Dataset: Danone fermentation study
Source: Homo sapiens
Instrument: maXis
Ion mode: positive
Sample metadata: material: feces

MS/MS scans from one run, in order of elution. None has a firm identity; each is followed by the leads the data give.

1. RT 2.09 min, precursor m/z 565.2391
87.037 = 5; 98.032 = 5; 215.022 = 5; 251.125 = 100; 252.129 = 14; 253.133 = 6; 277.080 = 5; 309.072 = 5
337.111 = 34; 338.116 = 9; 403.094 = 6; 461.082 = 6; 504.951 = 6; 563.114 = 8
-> Ion formula probably C30H38NaO9+. A better scan would help confirm this. Confidence 0.77.
Peak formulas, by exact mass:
  m/z 309.072 C16H14NaO5+
  m/z 251.125 C12H20NaO4+
Chance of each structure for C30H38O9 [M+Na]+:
  7-Deacetoxy-7-Oxokhivorin, CC(=O)OC1CC(OC(C)=O)C2(C)C(CC(=O)C3(C)C2CCC2(C)C(c4ccoc4)OC(=O)C4OC423)C1(C)C, p=0.16
  other, p=0.84

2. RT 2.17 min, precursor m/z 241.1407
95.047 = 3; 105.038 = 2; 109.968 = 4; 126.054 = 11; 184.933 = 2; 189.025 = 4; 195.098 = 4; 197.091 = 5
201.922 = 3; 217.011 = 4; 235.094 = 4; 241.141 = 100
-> Ion formula probably C11H22NaO4+. A better scan would help confirm this.

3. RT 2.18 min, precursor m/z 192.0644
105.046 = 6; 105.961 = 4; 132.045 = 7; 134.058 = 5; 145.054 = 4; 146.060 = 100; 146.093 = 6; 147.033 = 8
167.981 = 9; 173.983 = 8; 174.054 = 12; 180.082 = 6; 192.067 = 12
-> [M+H]+ of C10H9NO3; best candidate, uncertain: (2-oxo-2,3-dihydro-1H-indol-3-yl)acetic acid, O=C(O)CC1C(O)=Nc2ccccc21. A better scan would help confirm this. Confidence 0.54.
Peak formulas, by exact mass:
  m/z 192.067 precursor
  m/z 146.060 C9H8NO+ (CH2O2 lost)
Chance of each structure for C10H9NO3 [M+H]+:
  (2-oxo-2,3-dihydro-1H-indol-3-yl)acetic acid, O=C(O)CC1C(O)=Nc2ccccc21, p=0.54
  5-hydroxyindole-3-acetic acid, O=C(O)Cc1c[nH]c2ccc(O)cc12, p=0.04
  other, p=0.42

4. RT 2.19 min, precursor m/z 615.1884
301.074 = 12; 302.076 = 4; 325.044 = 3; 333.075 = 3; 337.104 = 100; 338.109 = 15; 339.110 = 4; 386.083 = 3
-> No formula scored well. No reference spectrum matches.

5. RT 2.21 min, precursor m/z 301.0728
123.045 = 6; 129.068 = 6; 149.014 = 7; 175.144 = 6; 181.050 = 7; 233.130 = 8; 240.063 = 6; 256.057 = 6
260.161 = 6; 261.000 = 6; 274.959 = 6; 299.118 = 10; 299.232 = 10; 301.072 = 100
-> Ion formula probably C16H14ClN2O2+. A better scan would help confirm this.

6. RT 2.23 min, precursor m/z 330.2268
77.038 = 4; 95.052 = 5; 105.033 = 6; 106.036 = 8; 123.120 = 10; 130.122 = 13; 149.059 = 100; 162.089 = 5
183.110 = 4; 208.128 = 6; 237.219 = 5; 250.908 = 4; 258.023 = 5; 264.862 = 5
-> Ion formula probably C17H32NO5+. Confidence 0.83.
Peak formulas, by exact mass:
  m/z 149.059 C9H9O2+
  m/z 130.122 C7H16NO+
  m/z 105.033 C7H5O+
  m/z 77.038 C6H5+

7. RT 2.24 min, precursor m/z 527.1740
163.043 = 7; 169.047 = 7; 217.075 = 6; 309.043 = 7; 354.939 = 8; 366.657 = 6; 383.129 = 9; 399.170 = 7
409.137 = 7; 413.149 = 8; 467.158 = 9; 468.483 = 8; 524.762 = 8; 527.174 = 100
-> Ion formula probably C22H32NaO13+. This spectrum alone may not be enough to confirm it.

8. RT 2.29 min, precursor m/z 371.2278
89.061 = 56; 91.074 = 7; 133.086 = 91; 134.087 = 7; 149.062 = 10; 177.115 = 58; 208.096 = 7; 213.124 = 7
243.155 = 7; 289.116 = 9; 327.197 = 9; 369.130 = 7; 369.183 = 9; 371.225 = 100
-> Ion formula probably C16H35O9+.

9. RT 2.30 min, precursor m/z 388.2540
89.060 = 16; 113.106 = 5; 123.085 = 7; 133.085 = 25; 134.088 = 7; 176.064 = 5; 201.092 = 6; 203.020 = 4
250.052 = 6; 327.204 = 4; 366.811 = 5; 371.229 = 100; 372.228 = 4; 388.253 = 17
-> Likely Octaethylene glycol, OCCOCCOCCOCCOCCOCCOCCOCCO (C16H34O9, [M+NH4]+). A better scan would help confirm this. Confidence 0.78.
Peak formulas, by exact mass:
  m/z 388.253 precursor
  m/z 371.229 C16H35O9+ (NH3 lost)
  m/z 201.092 C13H13O2+
  m/z 133.085 C6H13O3+ (*CCOCCOCCO)
  m/z 89.060 C4H9O2+ (*CCOCCO)
Chance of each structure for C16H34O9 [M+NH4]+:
  Octaethylene glycol, OCCOCCOCCOCCOCCOCCOCCOCCO, p=0.78
  other, p=0.22

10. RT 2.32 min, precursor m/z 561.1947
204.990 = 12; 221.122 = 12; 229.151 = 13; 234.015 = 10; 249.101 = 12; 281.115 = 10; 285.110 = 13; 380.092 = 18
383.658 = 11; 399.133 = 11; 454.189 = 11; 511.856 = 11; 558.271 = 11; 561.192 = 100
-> Ion formula probably C26H34NaO12+. A better scan would help confirm this.

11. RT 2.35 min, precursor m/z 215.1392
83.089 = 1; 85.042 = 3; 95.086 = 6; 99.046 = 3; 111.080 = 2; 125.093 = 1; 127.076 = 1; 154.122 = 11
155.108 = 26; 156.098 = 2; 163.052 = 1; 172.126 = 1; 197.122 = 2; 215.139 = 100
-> Ion formula probably C10H19N2O3+. A better scan would help confirm this.

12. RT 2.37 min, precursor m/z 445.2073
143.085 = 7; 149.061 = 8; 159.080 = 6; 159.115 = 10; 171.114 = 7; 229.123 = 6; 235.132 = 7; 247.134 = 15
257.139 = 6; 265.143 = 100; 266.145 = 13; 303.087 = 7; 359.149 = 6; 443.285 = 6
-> [M+H]+ of C21H32O10; a weak lead is dihydrophaseic acid 4-O-glucoside, CC(C=CC1(O)C2(C)COC1(C)CC(OC1OC(CO)C(O)C(O)C1O)C2)=CC(=O)O or something close to it. Confidence 0.58.
Peak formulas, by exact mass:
  m/z 359.149 C20H23O6+ (CH10O4 lost)
  m/z 265.143 C15H21O4+
  m/z 257.139 C13H21O5+
  m/z 247.134 C15H19O3+
  m/z 235.132 C14H19O3+
  m/z 229.123 C15H17O2+
  m/z 159.080 C11H11O+
  m/z 143.085 C11H11+
Chance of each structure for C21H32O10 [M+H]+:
  dihydrophaseic acid 4-O-glucoside, CC(C=CC1(O)C2(C)COC1(C)CC(OC1OC(CO)C(O)C(O)C1O)C2)=CC(=O)O, p=0.48
  other, p=0.52

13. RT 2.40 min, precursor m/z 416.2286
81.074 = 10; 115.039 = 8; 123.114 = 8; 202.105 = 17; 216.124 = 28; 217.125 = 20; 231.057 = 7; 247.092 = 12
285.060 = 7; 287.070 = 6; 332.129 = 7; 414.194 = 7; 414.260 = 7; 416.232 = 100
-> Low-mass fragments fit 115.039 C5H7O3+. No formula scored well. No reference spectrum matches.

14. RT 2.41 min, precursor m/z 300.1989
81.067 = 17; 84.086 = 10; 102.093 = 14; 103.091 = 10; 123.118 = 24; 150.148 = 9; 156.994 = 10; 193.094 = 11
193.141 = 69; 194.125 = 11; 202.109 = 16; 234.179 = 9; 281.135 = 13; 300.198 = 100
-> No formula scored well. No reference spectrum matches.

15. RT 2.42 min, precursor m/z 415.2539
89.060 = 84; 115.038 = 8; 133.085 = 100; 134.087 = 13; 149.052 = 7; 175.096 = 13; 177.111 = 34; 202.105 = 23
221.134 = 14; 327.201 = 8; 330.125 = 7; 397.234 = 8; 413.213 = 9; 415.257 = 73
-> Low-mass fragments fit 115.038 C5H7O3+, 89.060 C4H9O2+. No formula scored well. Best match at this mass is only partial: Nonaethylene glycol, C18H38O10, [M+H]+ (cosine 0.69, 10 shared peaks).

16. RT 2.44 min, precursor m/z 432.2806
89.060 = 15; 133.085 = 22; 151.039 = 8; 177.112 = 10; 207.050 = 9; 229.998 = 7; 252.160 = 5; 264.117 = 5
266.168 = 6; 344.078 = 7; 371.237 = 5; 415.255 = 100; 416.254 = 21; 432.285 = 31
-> Ion formula probably C18H42NO10+. Another ion of the same compound would help confirm this. Confidence 0.77.
Peak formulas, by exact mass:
  m/z 415.255 C18H39O10+ (NH3 lost)
  m/z 207.050 C7H11O7+
  m/z 177.112 C8H17O4+
  m/z 151.039 C8H7O3+
  m/z 133.085 C6H13O3+
  m/z 89.060 C4H9O2+

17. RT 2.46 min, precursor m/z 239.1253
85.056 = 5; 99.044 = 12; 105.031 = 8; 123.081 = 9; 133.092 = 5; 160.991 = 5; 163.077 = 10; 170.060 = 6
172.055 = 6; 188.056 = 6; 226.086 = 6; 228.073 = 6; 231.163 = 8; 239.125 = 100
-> Ion formula probably C11H20NaO4+.

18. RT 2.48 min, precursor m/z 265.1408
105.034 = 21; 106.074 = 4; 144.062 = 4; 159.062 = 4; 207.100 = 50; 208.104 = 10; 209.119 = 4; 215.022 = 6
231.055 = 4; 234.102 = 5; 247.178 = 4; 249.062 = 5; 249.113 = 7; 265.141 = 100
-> Ion formula probably C13H22NaO4+. A better scan would help confirm this.

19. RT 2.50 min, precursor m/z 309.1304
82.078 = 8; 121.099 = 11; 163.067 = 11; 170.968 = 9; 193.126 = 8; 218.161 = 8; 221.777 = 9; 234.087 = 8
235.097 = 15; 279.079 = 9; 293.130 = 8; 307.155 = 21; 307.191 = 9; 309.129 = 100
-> Ion formula probably C14H22NaO6+. A better scan would help confirm this.

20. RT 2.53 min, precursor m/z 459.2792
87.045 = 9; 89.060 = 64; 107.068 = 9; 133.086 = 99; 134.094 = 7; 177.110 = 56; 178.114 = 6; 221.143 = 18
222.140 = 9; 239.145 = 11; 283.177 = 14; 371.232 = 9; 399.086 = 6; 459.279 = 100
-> Likely decaethylene glycol, OCCOCCOCCOCCOCCOCCOCCOCCOCCOCCO (C20H42O11, [M+H]+). Likely class: Organooxygen compounds. Confidence 0.79.
Peak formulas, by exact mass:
  m/z 459.279 precursor
  m/z 133.086 C6H13O3+ (*CCOCCOCCO)
  m/z 89.060 C4H9O2+ (*CCOCCO)
Chance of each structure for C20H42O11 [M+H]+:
  decaethylene glycol, OCCOCCOCCOCCOCCOCCOCCOCCOCCOCCO, p=0.79
  CCOC(O)COCCOCCOCCOCCOCCOCCOCCOCCO, p=0.03
  other, p=0.18

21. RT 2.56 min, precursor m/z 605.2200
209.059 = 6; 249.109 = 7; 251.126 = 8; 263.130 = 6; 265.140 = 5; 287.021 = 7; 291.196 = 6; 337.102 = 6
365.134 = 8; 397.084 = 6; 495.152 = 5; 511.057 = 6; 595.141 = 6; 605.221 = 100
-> Composition C28H38NaO13+; not identified further. A better scan would help confirm this.

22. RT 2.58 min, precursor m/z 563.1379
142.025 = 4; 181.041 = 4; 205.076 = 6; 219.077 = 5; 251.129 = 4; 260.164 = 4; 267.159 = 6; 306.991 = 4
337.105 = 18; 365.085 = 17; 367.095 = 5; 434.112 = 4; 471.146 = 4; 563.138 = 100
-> Ion formula probably C24H28NaO14+. A better scan would help confirm this. Confidence 0.79.
Peak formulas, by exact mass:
  m/z 563.138 precursor
  m/z 267.159 C15H23O4+
  m/z 219.077 C14H12NaO+
  m/z 142.025 C6H6O4+•

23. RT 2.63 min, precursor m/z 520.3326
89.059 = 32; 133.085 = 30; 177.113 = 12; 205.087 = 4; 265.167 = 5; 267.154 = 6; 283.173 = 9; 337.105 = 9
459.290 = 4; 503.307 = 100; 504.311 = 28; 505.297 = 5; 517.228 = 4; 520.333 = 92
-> Best structure, with high confidence: undecaethylene glycol, OCCOCCOCCOCCOCCOCCOCCOCCOCCOCCOCCO (C22H46O12, [M+NH4]+). A better scan would help confirm this. Confidence 0.93.
Peak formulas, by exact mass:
  m/z 520.333 precursor
  m/z 503.307 C22H47O12+ (NH3 lost)
  m/z 205.087 C12H13O3+
  m/z 133.085 C6H13O3+ (*CCOCCOCCO)
  m/z 89.059 C4H9O2+ (*CCOCCO)
Chance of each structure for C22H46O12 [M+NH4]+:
  undecaethylene glycol, OCCOCCOCCOCCOCCOCCOCCOCCOCCOCCOCCO, p=0.93
  other, p=0.07

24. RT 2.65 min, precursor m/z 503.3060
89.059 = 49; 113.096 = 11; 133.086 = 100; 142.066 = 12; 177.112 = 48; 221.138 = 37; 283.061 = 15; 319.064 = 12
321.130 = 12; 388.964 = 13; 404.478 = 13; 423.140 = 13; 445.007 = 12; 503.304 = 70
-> Likely undecaethylene glycol, OCCOCCOCCOCCOCCOCCOCCOCCOCCOCCOCCO (C22H46O12, [M+H]+). Likely class: Organooxygen compounds. Confidence 0.83.
Peak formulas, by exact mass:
  m/z 503.304 precursor
  m/z 221.138 C10H21O5+ (*CCOCCOCCOCCOCCO)
  m/z 177.112 C8H17O4+ (*CCOCCOCCOCCO)
  m/z 133.086 C6H13O3+ (*CCOCCOCCO)
  m/z 113.096 C7H13O+
  m/z 89.059 C4H9O2+ (*CCOCCO)
Chance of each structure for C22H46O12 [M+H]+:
  undecaethylene glycol, OCCOCCOCCOCCOCCOCCOCCOCCOCCOCCOCCO, p=0.83
  other, p=0.17

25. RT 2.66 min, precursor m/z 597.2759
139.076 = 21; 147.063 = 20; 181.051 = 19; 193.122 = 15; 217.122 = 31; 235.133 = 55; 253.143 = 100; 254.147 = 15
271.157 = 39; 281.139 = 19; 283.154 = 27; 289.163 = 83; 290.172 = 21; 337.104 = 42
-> Likely formula C26H44O15 ([M+H]+, ion C26H45O15+). Confidence 0.90.
Peak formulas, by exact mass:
  m/z 289.163 C14H25O6+
  m/z 283.154 C15H23O5+
  m/z 281.139 C15H21O5+
  m/z 253.143 C14H21O4+
  m/z 235.133 C14H19O3+
  m/z 217.122 C14H17O2+
  m/z 193.122 C12H17O2+
  m/z 139.076 C8H11O2+

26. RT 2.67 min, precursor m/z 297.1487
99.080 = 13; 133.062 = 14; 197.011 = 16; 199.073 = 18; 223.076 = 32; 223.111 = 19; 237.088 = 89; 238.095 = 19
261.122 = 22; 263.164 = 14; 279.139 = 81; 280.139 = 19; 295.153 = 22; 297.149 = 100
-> Ion formula probably C19H21O3+.

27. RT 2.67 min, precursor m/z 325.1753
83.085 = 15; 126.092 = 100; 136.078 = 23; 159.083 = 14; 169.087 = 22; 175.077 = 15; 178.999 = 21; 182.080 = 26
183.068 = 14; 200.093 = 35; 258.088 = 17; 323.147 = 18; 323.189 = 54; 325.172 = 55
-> Ion formula probably C16H25N2O5+. A better scan would help confirm this.

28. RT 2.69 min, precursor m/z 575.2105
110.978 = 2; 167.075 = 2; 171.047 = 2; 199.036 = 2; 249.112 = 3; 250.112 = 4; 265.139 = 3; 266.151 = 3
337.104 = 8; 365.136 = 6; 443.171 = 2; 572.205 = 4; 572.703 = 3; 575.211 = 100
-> Ion formula probably C27H36NaO12+. A better scan would help confirm this.

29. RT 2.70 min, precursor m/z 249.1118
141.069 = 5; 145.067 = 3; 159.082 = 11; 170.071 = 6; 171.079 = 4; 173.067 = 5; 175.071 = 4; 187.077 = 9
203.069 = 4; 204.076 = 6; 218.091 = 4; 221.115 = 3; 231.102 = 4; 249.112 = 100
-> Ion formula probably C14H17O4+.
